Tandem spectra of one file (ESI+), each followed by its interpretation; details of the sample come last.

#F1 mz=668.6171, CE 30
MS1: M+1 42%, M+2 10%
269.131; 24 | 283.263; 1000 "C18H35O2+"
311.295; 948 "C20H39O2+" | 374.238; 23
589.782; 21 | 668.618; 136 "C41H82NO5+ precursor"
Result: Tentative composition C41H82NO5+. Confidence 0.88. Retention 175 s.

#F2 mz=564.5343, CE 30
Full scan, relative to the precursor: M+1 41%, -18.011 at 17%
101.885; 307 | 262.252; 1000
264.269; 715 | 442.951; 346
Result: The ion is C36H70NO3+. This scan alone may not settle the call. Retention 177 s.

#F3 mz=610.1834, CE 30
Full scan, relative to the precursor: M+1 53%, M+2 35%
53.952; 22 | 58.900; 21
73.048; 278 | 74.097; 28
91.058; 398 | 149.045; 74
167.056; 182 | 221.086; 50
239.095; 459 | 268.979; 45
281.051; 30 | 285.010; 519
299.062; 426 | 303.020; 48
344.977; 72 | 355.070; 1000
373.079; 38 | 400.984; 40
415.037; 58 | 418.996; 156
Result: Reads as siloxane background ion. Confidence 0.95. Retention 179 s.

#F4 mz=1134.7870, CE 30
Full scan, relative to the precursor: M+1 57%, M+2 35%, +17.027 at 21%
252.269; 105 | 262.254; 41 "C18H32N+"
264.269; 1000 "C18H34N+" | 282.279; 129 "C18H36NO+"
600.606; 25 | 612.606; 50
630.620; 108 "C42H80NO2+"
Result: Ion C60H112NO18+, likely [M+H]+ of C60H111NO18; structure open. Class: Sphingolipids. Confidence 0.95. Retention 179 s.
Chance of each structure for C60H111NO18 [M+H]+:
  0.30 CCCCCCCCC=CCCCCCCCCCCCCCC(=O)NC(COC1OC(CO)C(OC2OC(CO)C(OC3OC(CO)C(O)C(O)C3O)C(O)C2O)C(O)C1O)C(O)C=CCCCCCCCCCCCCC
  0.12 iGb3Cer d18:1/24:1, CCCCCCCCC=CCCCCCCCCCCCCCC(=O)NC(COC1OC(CO)C(OC2OC(CO)C(O)C(OC3OC(CO)C(O)C(O)C3O)C2O)C(O)C1O)C(O)C=CCCCCCCCCCCCCC
  0.58 not listed

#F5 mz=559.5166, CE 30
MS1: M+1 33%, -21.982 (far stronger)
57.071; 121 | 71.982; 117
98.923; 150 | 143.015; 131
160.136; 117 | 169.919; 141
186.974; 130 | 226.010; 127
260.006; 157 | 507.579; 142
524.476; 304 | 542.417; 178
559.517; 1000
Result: The ion is C34H68N2NaO2+. This ion alone may not settle the call. Retention 180 s.

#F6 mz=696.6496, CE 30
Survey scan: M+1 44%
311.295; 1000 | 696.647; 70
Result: The ion is C43H86NO5+. Retention 182 s.

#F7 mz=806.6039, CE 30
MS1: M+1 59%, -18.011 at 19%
67.055; 281 "C5H7+" | 69.071; 84 "C5H9+"
81.071; 373 "C6H9+" | 91.055; 90 "C7H7+"
93.070; 109 "C7H9+" | 95.086; 374 "C7H11+"
105.070; 192 "C8H9+" | 107.086; 135 "C8H11+"
117.071; 123 "C9H9+" | 119.086; 149 "C9H11+"
121.101; 232 "C9H13+" | 131.085; 123 "C10H11+"
133.101; 238 "C10H13+" | 184.074; 1000 "C5H15NO4P+"
203.180; 110 "C15H23+" | 310.697; 115
322.346; 123 | 361.273; 240
387.293; 234 "C25H39O3+" | 392.310; 107
446.340; 214 "C24H49NO4P+" | 738.591; 131
778.946; 123
Result: Tentative composition C47H85NO7P+. Class: Glycerophospholipids. Confidence 0.89. Retention 185 s.

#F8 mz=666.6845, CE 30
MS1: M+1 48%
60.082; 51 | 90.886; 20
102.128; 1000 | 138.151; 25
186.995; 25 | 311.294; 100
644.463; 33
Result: Small ions: 102.128 C6H16N+, 60.082 C3H10N+. Formula candidates: C42H88N3O2+ (score 0.14, explains 71%). Retention 185 s.

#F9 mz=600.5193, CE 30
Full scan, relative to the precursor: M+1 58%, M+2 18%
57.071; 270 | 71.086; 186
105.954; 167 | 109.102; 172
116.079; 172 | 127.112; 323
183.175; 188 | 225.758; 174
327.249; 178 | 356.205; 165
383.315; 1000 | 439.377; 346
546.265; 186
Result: The ion is C35H70NO6+. Retention 185 s.

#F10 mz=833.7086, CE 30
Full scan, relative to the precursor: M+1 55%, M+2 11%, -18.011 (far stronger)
86.097; 76 "C5H12N+" | 125.001; 32
184.074; 1000 "C5H15NO4P+" | 185.077; 22
Result: Ion C47H98N2O7P+, likely [M+H]+ of C47H97N2O7P; structure open. Confidence 0.89. Retention 186 s.

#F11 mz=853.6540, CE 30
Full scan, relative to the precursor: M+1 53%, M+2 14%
86.097; 216 "C5H12N+" | 125.000; 24
162.956; 194 | 184.074; 1000
185.077; 81 | 794.580; 82
853.647; 24
Result: Probably SM 42:1;O2, C47H95N2O6P, as [M+K]+. This ion alone may not settle the call. Confidence 0.88. Retention 189 s.

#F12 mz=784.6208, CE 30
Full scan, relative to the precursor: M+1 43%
69.071; 298 "C5H9+" | 81.071; 224 "C6H9+"
83.086; 118 "C6H11+" | 88.048; 108
95.086; 193 "C7H11+" | 102.128; 166 "C6H16N+"
109.102; 155 "C8H13+" | 117.900; 120
184.074; 1000 "C5H15NO4P+" | 217.184; 119 "C15H23N+•"
221.840; 128 | 310.062; 119
337.275; 323 "C21H37O3+" | 339.290; 407 "C21H39O3+"
392.289; 137 | 393.337; 253 "C25H45O3+"
503.976; 122 | 562.808; 153
638.542; 114
Result: Tentative composition C45H87NO7P+. Confidence 0.71. Retention 190 s.

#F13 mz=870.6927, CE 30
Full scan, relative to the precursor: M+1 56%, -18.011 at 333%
66.977; 20 | 86.097; 56 "C5H12N+"
184.073; 1000 "C5H15NO4P+" | 620.407; 25
Result: Ion C50H97NO8P+, likely [M+H]+ of C50H96NO8P; structure open. Class: Glycerophospholipids. Confidence 0.89. Retention 190 s.

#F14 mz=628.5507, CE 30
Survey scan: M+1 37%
57.046; 87 | 57.071; 483 "C4H9+"
71.086; 397 "C5H11+" | 81.071; 273 "C6H9+"
83.086; 87 "C6H11+" | 85.102; 299 "C6H13+"
95.086; 438 "C7H11+" | 97.102; 135 "C7H13+"
109.102; 325 "C8H13+" | 127.112; 181 "C8H15O+"
155.143; 236 "C10H19O+" | 183.174; 265 "C12H23O+"
227.142; 88 | 262.253; 564 "C18H32N+"
264.269; 1000 | 264.294; 135
282.279; 121 | 355.285; 230 "C21H39O4+"
373.925; 99 | 383.315; 308
411.347; 917 "C25H47O4+" | 439.379; 442 "C27H51O4+"
467.408; 158
Result: The ion is C37H74NO6+. Class: Glycerolipids. Confidence 0.99. Retention 191 s.

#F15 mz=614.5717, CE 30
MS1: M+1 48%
57.034; 135 "C3H5O+" | 57.071; 777 "C4H9+"
67.055; 135 "C5H7+" | 71.087; 786 "C5H11+"
81.071; 284 "C6H9+" | 83.086; 223 "C6H11+"
85.102; 486 "C6H13+" | 89.060; 358
95.086; 280 "C7H11+" | 97.102; 283 "C7H13+"
97.981; 132 | 109.101; 203 "C8H13+"
123.117; 130 "C9H15+" | 133.086; 292
264.268; 230 | 265.272; 286
313.274; 1000 "C19H37O3+" | 341.306; 997 "C21H41O3+"
511.806; 166 | 579.533; 831
Result: Tentative composition C37H76NO5+. Retention 193 s.

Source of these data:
Organism or sample type: Homo sapiens
Instrument: Thermo Q Exactive Orbitrap
Method: reversed-phase C18, positive mode
Extract: methanol
Material: whole blood
Clinical group: healthy control
Run details: disease state: Healthy control; chromatography: Reversed phase; Phenomenex Kinetex C18 (30 x 2.1mm,1.7um)
Study: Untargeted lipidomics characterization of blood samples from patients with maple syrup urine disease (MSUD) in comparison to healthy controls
